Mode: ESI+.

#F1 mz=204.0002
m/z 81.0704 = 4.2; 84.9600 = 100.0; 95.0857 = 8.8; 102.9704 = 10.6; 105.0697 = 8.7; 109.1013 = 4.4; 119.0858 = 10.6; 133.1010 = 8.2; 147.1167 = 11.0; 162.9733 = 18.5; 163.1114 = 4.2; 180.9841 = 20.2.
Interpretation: Probably not a sample metabolite as such: calcium adduct ion, CaC5H10NO3S+. Estimated probability 0.53. Retention time: 3.3 min.

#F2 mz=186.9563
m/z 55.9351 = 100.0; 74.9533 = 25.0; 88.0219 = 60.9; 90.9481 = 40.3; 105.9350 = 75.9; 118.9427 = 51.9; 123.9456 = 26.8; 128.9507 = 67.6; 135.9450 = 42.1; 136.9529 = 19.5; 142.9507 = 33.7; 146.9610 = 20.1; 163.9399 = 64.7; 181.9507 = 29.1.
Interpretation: Likely inorganic or metal-containing ion. Estimated probability 0.80. Retention time: 3.3 min.

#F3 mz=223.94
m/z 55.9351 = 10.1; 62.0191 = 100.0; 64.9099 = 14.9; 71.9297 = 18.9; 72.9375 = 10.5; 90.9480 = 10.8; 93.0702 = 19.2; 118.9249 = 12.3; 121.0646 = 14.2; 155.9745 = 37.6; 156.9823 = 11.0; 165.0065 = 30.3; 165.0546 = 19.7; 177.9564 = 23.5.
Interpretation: No annotation. Retention time: 3.3 min.

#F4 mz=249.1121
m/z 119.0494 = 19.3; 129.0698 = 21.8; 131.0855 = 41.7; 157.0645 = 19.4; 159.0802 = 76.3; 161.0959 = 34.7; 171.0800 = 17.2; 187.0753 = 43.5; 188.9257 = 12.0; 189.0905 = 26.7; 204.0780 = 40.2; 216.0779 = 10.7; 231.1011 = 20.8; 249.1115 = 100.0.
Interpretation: Low-mass fragments fit 161.0959 C11H13O+, 131.0855 C10H11+, 129.0698 C10H9+. Retention time: 3.3 min.

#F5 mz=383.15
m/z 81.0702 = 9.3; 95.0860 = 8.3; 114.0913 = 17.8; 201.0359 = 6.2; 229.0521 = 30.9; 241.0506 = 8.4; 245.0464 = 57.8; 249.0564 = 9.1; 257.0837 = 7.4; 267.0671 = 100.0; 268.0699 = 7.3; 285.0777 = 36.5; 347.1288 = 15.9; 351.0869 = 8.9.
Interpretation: Low-mass fragments fit 114.0913 C6H12NO+, 95.0860 C7H11+, 81.0702 C6H9+. Retention time: 3.3 min.

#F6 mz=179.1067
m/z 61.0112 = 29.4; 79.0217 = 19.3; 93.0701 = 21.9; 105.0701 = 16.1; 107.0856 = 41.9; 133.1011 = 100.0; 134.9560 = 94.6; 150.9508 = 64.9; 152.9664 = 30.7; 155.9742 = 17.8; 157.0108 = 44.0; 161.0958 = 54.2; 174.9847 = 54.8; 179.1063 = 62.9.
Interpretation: Low-mass fragments fit 133.1011 C10H13+, 107.0856 C8H11+, 105.0701 C8H9+, 93.0701 C7H9+. Retention time: 3.3 min.

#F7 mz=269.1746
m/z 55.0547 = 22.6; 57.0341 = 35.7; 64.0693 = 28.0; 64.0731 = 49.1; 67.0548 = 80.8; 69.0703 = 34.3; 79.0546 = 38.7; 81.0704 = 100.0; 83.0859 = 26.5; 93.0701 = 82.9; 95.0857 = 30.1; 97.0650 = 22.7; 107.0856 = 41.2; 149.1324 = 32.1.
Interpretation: Low-mass fragments fit 149.1324 C11H17+, 107.0856 C8H11+, 97.0650 C6H9O+, 95.0857 C7H11+, 93.0701 C7H9+, 83.0859 C6H11+, 81.0704 C6H9+, 79.0546 C6H7+, 69.0703 C5H9+, 67.0548 C5H7+, 57.0341 C3H5O+, 55.0547 C4H7+. Retention time: 3.4 min.

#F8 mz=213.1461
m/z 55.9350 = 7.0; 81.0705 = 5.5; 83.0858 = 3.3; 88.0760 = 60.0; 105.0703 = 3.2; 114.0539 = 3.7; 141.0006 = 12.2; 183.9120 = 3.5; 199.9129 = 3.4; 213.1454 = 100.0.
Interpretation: Unknown. Retention time: 3.4 min.

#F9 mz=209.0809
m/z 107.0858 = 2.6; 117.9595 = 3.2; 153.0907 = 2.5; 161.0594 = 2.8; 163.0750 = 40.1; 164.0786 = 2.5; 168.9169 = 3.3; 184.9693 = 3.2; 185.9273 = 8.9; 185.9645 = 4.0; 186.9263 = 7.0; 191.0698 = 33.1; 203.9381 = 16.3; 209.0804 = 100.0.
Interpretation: Low-mass fragments fit 107.0858 C8H11+. Retention time: 3.4 min.

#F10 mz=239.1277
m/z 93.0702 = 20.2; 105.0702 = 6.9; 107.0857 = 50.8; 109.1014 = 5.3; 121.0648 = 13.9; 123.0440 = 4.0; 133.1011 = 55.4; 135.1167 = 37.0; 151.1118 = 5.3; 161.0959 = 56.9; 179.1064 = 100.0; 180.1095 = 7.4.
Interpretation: Low-mass fragments fit 151.1118 C10H15O+, 135.1167 C10H15+, 133.1011 C10H13+, 121.0648 C8H9O+, 109.1014 C8H13+, 107.0857 C8H11+, 105.0702 C8H9+, 93.0702 C7H9+. Retention time: 3.4 min.

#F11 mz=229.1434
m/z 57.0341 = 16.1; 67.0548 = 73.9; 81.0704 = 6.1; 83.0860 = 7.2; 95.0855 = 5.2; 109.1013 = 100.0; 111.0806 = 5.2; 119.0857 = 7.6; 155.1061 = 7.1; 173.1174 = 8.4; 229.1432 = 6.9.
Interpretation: Low-mass fragments fit 173.1174 C9H17O3+, 111.0806 C7H11O+, 109.1013 C8H13+, 95.0855 C7H11+, 83.0860 C6H11+, 81.0704 C6H9+, 67.0548 C5H7+. Retention time: 3.4 min.

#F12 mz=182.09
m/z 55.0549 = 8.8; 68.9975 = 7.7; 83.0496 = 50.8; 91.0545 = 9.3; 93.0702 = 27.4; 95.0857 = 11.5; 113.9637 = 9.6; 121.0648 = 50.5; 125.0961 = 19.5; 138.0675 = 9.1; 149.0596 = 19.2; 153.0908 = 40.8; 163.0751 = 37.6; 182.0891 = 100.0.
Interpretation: Low-mass fragments fit 83.0496 C5H7O+. Retention time: 3.4 min.

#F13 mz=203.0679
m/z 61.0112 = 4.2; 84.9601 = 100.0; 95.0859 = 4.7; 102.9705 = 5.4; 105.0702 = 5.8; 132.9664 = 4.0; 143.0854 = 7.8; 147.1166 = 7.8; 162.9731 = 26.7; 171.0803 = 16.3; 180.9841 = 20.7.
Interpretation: Low-mass fragments fit 105.0702 C8H9+. Retention time: 3.4 min.

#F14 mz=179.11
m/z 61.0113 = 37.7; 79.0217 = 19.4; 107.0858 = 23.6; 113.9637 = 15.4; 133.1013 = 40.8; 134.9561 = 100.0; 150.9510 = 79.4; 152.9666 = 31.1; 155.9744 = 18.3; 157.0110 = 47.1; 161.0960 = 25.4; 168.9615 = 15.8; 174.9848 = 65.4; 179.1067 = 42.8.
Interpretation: No annotation. Retention time: 3.4 min.

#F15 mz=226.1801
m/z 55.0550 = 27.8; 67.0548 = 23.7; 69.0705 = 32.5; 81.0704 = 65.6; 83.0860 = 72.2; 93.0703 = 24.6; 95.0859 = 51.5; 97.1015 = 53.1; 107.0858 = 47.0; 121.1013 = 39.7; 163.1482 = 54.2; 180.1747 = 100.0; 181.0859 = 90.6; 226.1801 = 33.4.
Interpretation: Low-mass fragments fit 163.1482 C12H19+, 121.1013 C9H13+, 107.0858 C8H11+, 97.1015 C7H13+, 95.0859 C7H11+, 93.0703 C7H9+, 83.0860 C6H11+, 81.0704 C6H9+, 69.0705 C5H9+, 67.0548 C5H7+. Retention time: 3.4 min.

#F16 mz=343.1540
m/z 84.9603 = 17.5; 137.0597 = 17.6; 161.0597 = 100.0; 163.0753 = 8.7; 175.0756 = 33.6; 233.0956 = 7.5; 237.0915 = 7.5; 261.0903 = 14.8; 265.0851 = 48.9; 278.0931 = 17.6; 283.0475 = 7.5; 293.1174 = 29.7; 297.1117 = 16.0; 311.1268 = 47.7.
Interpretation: No annotation. Retention time: 3.4 min.

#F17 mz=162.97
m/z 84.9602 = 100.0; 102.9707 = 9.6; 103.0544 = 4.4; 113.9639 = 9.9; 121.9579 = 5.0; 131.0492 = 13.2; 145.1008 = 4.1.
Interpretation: Likely inorganic or metal-containing ion. A better scan would help confirm this. Estimated probability 0.78. Retention time: 3.4 min.

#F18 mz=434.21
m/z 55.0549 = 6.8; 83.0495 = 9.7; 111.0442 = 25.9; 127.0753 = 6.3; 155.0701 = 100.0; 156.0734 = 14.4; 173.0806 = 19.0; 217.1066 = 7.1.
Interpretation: [M+H]+ of C20H32O10; best candidate, uncertain: 1,4,7,14,17,20-hexaoxacyclohexacosane-8,13,21,26-tetrone, O=C1CCCCC(=O)OCCOCCOC(=O)CCCCC(=O)OCCOCCO1. The selected precursor is its M+1 isotope peak. Estimated probability 0.60. Retention time: 3.5 min.

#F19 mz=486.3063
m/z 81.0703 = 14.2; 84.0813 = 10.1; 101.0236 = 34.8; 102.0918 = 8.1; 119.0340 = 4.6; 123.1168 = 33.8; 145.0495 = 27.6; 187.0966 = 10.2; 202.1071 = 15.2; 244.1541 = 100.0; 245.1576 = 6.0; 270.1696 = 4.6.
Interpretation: Low-mass fragments fit 123.1168 C9H15+, 102.0918 C5H12NO+, 101.0236 C4H5O3+, 84.0813 C5H10N+, 81.0703 C6H9+. Retention time: 3.5 min.

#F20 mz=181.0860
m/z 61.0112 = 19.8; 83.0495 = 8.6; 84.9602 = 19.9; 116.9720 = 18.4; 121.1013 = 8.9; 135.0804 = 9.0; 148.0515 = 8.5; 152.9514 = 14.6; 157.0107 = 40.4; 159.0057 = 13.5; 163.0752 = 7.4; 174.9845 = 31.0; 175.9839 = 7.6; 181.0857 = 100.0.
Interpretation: Low-mass fragments fit 135.0804 C9H11O+, 121.1013 C9H13+, 83.0495 C5H7O+. Retention time: 3.5 min.

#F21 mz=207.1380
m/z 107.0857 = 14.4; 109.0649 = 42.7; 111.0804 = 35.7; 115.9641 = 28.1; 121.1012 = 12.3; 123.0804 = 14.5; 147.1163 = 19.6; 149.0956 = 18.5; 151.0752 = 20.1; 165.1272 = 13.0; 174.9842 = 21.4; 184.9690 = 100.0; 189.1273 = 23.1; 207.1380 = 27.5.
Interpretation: Low-mass fragments fit 123.0804 C8H11O+, 121.1012 C9H13+, 111.0804 C7H11O+, 109.0649 C7H9O+, 107.0857 C8H11+. Retention time: 3.5 min.

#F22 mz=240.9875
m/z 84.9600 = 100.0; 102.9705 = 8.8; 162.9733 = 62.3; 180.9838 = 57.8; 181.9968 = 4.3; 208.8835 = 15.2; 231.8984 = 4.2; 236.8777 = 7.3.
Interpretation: Likely inorganic or metal-containing ion. Estimated probability 0.80. Retention time: 3.6 min.

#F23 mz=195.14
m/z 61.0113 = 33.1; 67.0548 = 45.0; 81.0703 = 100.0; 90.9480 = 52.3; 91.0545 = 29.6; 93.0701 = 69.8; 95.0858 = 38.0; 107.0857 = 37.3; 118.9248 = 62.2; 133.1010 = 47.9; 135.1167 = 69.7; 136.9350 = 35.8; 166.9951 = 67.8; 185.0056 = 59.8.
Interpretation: Low-mass fragments fit 107.0857 C8H11+, 95.0858 C7H11+, 93.0701 C7H9+, 91.0545 C7H7+, 81.0703 C6H9+, 67.0548 C5H7+. Possible markers: 91.0545 (benzyl or tropylium). Retention time: 3.6 min.

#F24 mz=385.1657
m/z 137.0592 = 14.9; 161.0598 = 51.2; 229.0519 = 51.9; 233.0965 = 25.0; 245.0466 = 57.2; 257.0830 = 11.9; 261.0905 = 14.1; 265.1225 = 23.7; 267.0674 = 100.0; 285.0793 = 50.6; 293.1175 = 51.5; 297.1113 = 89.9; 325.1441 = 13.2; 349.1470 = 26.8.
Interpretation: Unassigned. Retention time: 3.6 min.

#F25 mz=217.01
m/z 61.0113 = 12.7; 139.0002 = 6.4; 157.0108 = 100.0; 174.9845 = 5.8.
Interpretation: No annotation. Retention time: 3.6 min.

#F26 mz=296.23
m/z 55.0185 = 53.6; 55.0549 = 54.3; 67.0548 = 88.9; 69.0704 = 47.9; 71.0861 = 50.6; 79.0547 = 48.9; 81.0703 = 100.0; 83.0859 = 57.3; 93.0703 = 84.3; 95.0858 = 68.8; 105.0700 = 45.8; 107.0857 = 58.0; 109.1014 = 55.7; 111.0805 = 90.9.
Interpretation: Likely formula C18H30O3 ([M+H]+, ion C18H31O3+). The selected precursor is its M+1 isotope peak. Estimated probability 0.70. Retention time: 3.6 min.

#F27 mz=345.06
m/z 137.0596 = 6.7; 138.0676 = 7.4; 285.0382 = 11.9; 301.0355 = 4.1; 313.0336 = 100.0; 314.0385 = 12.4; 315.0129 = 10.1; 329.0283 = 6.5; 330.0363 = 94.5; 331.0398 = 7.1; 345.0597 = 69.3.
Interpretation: No confident match or formula. Retention time: 3.6 min.

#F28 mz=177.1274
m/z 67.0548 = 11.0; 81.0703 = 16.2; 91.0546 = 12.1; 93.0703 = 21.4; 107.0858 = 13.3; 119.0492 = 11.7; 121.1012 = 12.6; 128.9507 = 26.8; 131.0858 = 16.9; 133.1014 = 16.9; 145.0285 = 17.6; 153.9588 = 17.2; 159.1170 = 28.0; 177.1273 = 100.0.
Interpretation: Low-mass fragments fit 159.1170 C12H15+, 133.1014 C10H13+, 131.0858 C10H11+, 121.1012 C9H13+, 107.0858 C8H11+, 93.0703 C7H9+, 91.0546 C7H7+, 81.0703 C6H9+, 67.0548 C5H7+. Possible markers: 91.0546 (benzyl or tropylium). Retention time: 3.6 min.

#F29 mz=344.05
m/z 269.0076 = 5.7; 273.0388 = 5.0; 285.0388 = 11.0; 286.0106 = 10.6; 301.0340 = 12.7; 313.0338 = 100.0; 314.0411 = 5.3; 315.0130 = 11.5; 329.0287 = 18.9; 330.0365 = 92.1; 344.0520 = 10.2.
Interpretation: Unassigned. Retention time: 3.6 min.

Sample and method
Species: Euphorbiaceae
Instrument: Q-Exactive Plus
Preparation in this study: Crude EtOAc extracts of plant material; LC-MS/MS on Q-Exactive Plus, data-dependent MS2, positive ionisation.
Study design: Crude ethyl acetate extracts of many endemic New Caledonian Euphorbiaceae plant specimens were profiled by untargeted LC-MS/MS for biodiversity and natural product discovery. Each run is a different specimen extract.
Method: Q-Exactive Plus, ddMS2, positive mode
Extract: ethyl acetate
Setting: New Caledonia
Material: plant crude extract
Dataset: New Caledonian Euphorbiaceae part2
